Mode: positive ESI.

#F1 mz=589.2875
strong (>30%): 218.118 [C13H16NO2+] 246.113 [C14H16NO3+]
medium (5-30%): 116.071 [C5H10NO2+] 227.103 [C10H15N2O4+] 345.181 [C19H25N2O4+]
weak (<5%): 209.093 245.114 317.186 474.224 [C24H32N3O7+]
What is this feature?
Ion formula probably C29H41N4O9+. Observed at 2.5 min.

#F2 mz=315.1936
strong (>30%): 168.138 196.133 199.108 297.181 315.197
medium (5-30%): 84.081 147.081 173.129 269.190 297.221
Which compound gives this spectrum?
Ion formula probably C20H27O3+. Much of the strong signal is not assigned to this ion. Observed at 2.5 min.

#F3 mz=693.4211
strong (>30%): 184.097 [C9H14NO3+] 213.124 [C10H17N2O3+] 283.166 382.234 [C19H32N3O5+]
medium (5-30%): 116.071 [C5H10NO2+] 156.102 [C8H14NO2+] 255.170 [C13H23N2O3+] 354.238 [C18H32N3O4+] 481.303 [C24H41N4O6+]
weak (<5%): 86.097
Best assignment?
Ion C34H57N6O9+, likely [M+H]+ of C34H56N6O9; structure open. Observed at 2.5 min.
Chance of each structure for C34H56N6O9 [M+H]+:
  CC(O)CC(=O)N1CCCC1C(=O)NC(C(=O)NC(C(=O)NC(C(=O)N1CCCC1C(=O)N1CCCC1C(=O)O)C(C)C)C(C)C)C(C)C (in silico): 0.18
  not listed: 0.82

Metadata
Source: Mus musculus
Acquired on: Q Exactive
Material: feces
Data set: IHCair BSH mouse fecal QE
Tags: mouse, fecal, hypoxia, bile salt hydrolase, bile
